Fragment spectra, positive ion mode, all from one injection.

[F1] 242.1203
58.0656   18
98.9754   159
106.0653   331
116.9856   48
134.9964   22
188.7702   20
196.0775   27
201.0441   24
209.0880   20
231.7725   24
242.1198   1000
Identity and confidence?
Low-mass fragments fit 106.0653 C7H8N+, 58.0656 C3H8N+. No formula scored well. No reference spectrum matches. tR 0.8 min.

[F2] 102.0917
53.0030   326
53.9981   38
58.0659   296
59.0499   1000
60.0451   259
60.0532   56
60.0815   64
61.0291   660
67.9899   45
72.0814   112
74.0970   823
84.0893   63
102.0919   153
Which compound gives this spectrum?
Mass differences fit CO to 74.0970, CH2O to 72.0814, C3H6 to 60.0451. Fragment formulas: 74.0970 C4H12N+, 72.0814 C4H10N+, 60.0815 C3H10N+, 60.0451 C2H6NO+, 59.0499 C3H7O+, 58.0659 C3H8N+. Tentative composition C5H12NO+. May be an in-source fragment. tR 0.8 min.

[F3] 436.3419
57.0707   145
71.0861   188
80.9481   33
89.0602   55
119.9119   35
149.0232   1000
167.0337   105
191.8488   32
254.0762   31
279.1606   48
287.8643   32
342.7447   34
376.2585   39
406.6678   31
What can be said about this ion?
Peaks explained: 167.0337 C8H7O4+, 149.0232 C8H5O3+, 71.0861 C5H11+, 57.0707 C4H9+. C26H46NO4+; most likely C26H42O4 as [M+NH4]+. No structure assigned. Class: Benzene and substituted derivatives. tR 0.8 min.
Structure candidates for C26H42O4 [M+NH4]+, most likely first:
Dinonyl phthalate, CCCCCCCCCOC(=O)c1ccccc1C(=O)OCCCCCCCCC: 11%
Octyl decyl phthalate, CCCCCCCCCCOC(=O)c1ccccc1C(=O)OCCCCCCCC: 5%
1-O-heptyl 2-O-undecyl benzene-1,2-dicarboxylate, CCCCCCCCCCCOC(=O)c1ccccc1C(=O)OCCCCCCC: 4%
bis(2-ethylheptyl) benzene-1,2-dicarboxylate, CCCCCC(CC)COC(=O)c1ccccc1C(=O)OCC(CC)CCCCC: 3%
something else: 77%

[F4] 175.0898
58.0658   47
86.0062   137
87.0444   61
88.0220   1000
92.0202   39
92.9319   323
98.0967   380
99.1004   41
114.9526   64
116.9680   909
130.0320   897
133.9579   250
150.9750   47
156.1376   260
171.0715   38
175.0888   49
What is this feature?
Mass differences fit C2H7N to 130.0320. Fragment formulas: 130.0320 C5H8NOS+, 98.0967 C6H12N+, 88.0220 C3H6NS+, 86.0062 C3H4NS+, 58.0658 C3H8N+. C7H15N2OS+; most likely C7H14N2OS as [M+H]+. No structure assigned. tR 0.9 min.
Structure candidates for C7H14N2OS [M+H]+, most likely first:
N,N-dimethylmorpholine-4-carbothioamide, CN(C)C(=S)N1CCOCC1: 29%
something else: 71%

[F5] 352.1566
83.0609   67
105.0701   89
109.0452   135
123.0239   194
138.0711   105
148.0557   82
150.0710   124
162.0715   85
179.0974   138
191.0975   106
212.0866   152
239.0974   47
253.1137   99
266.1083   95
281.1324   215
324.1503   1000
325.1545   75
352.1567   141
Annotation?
Low-mass fragments fit 105.0701 C8H9+, 83.0609 C4H7N2+. No formula scored well. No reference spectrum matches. tR 0.9 min.

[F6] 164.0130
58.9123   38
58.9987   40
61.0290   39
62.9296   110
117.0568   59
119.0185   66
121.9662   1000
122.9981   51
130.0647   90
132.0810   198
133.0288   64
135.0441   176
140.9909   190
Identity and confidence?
Mass differences fit C3H6 to 121.9662. No formula scored well. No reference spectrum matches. tR 0.9 min.

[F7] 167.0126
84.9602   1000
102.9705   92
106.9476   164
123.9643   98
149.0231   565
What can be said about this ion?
Likely inorganic or metal-containing ion. tR 0.9 min.

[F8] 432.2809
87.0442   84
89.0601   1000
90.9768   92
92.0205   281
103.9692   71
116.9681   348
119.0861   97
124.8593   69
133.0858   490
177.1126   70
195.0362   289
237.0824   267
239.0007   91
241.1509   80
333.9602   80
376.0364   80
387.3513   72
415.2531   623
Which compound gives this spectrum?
Assigned ions: 177.1126 C8H17O4+, 133.0858 C6H13O3+, 119.0861 C9H11+, 89.0601 C4H9O2+, 87.0442 C4H7O2+. [M+NH4]+ of C18H38O10; probably Nonaethylene glycol, OCCOCCOCCOCCOCCOCCOCCOCCOCCO or a near isomer. tR 0.9 min.

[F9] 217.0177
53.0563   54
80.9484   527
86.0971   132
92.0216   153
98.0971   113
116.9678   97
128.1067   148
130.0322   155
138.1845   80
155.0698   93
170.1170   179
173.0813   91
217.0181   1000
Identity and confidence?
No formula scored well. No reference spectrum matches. tR 1.0 min.

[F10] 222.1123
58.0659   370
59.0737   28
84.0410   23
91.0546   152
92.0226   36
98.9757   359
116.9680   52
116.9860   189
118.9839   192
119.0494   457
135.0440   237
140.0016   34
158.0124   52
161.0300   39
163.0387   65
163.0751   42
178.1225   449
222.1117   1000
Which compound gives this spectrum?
Mass differences fit CO2 to 178.1225, C3H9N to 163.0387. Main product ions: 178.1225 C11H16NO+, 119.0494 C8H7O+. Tentative composition C12H16NO3+. tR 1.0 min.

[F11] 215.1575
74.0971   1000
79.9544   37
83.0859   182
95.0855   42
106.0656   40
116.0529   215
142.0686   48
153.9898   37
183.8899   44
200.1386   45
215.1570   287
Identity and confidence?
Tentatively 3-cyclohexyl-1,1-diethylthiourea, CCN(CC)C(=S)NC1CCCCC1 or a related isomer (C11H22N2S, [M+H]+). Class: Thioureas. tR 1.0 min.
Structure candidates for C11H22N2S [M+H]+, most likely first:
3-cyclohexyl-1,1-diethylthiourea, CCN(CC)C(=S)NC1CCCCC1: 44%
something else: 56%

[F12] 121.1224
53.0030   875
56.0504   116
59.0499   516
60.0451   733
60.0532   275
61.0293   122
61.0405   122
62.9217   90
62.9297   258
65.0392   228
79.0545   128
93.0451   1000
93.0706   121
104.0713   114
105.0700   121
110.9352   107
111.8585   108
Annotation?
No formula scored well. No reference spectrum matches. tR 1.1 min.

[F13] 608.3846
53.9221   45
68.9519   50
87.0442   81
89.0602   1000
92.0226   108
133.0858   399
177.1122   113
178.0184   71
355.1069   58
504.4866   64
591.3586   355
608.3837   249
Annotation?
Fragment formulas: 591.3586 C26H55O14+, 177.1122 C8H17O4+, 133.0858 C6H13O3+, 89.0602 C4H9O2+, 87.0442 C4H7O2+. [M+NH4]+ of C26H54O14; probably HO-PEG13-OH, OCCOCCOCCOCCOCCOCCOCCOCCOCCOCCOCCOCCOCCO or a near isomer. Class: Organooxygen compounds. tR 1.1 min.
Structure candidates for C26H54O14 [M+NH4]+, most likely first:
HO-PEG13-OH, OCCOCCOCCOCCOCCOCCOCCOCCOCCOCCOCCOCCOCCO: 39%
something else: 61%

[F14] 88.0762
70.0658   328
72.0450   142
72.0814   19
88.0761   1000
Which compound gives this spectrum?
Mass differences fit H2O to 70.0658. Fragments: 72.0450 C3H6NO+, 70.0658 C4H8N+. C4H10NO+; most likely C4H9NO as [M+H]+. No structure assigned. tR 1.1 min.

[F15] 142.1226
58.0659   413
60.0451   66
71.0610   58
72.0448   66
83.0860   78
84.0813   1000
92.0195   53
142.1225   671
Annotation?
Peaks explained: 84.0813 C5H10N+, 83.0860 C6H11+, 72.0448 C3H6NO+, 60.0451 C2H6NO+, 58.0659 C3H8N+. C8H16NO+; most likely C8H15NO as [M+H]+. No structure assigned. tR 1.1 min.

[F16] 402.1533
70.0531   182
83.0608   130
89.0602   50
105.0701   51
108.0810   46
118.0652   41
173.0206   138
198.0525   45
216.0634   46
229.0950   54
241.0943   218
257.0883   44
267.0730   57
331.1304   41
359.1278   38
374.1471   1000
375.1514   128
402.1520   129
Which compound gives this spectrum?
Low-mass fragments fit 105.0701 C8H9+, 89.0602 C4H9O2+, 83.0608 C4H7N2+. No formula scored well. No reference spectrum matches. tR 1.2 min.

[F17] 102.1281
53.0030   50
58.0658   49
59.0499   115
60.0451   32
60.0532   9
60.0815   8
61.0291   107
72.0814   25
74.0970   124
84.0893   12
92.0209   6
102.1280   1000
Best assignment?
Mass differences fit C2H4 to 74.0970. Main product ions: 74.0970 C4H12N+, 72.0814 C4H10N+, 58.0658 C3H8N+. Tentative composition C6H16N+. tR 1.2 min.

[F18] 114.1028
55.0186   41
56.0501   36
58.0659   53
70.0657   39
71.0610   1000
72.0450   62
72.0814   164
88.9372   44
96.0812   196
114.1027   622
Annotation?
Fragments: 72.0814 C4H10N+, 71.0610 C3H7N2+, 58.0659 C3H8N+. C5H12N3+; most likely C5H11N3 as [M+H]+. No structure assigned. tR 1.2 min.

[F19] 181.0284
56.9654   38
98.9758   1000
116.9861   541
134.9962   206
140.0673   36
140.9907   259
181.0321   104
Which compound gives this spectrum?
Probably not a sample metabolite as such: calcium adduct ion, CaC6H9N2O2+. tR 1.2 min.

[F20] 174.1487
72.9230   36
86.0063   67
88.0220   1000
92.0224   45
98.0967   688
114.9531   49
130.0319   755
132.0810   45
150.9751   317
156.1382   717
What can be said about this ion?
Mass differences fit H2O to 156.1382. Fragment formulas: 156.1382 C9H18NO+, 98.0967 C6H12N+. Composition C9H20NO2+; not identified further. Much of the strong signal is not assigned to this ion. tR 1.2 min.

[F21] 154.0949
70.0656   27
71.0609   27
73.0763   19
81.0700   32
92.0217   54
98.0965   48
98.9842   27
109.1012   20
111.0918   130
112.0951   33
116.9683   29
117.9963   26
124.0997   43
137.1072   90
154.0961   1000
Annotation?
Low-mass fragments fit 73.0763 C3H9N2+, 71.0609 C3H7N2+, 70.0656 C4H8N+. No formula scored well. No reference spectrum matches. tR 1.3 min.

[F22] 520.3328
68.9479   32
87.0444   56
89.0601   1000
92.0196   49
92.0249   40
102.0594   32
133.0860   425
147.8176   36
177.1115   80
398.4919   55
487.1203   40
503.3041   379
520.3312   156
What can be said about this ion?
Tentatively undecaethylene glycol, OCCOCCOCCOCCOCCOCCOCCOCCOCCOCCOCCO (C22H46O12, [M+NH4]+). The call may need more than this one scan. tR 1.3 min.
Structure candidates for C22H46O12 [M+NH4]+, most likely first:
undecaethylene glycol, OCCOCCOCCOCCOCCOCCOCCOCCOCCOCCOCCO: 53%
something else: 47%

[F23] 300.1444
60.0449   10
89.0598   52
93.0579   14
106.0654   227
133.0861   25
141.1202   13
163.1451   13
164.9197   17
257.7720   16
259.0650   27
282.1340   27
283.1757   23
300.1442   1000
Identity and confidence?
Mass differences fit H2O to 282.1340. Tentative composition C14H22NO6+. This scan alone may not settle the call. tR 1.3 min.

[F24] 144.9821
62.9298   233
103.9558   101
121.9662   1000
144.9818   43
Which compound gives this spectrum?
Likely inorganic or metal-containing ion. tR 1.4 min.

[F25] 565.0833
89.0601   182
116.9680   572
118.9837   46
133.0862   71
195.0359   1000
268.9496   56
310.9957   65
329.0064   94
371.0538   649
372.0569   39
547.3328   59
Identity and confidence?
Low-mass fragments fit 133.0862 C6H13O3+, 89.0601 C4H9O2+. No formula scored well. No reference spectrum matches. tR 1.5 min.

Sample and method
Sample origin: Homo sapiens
Mass spectrometer: Q-Exactive MS
Study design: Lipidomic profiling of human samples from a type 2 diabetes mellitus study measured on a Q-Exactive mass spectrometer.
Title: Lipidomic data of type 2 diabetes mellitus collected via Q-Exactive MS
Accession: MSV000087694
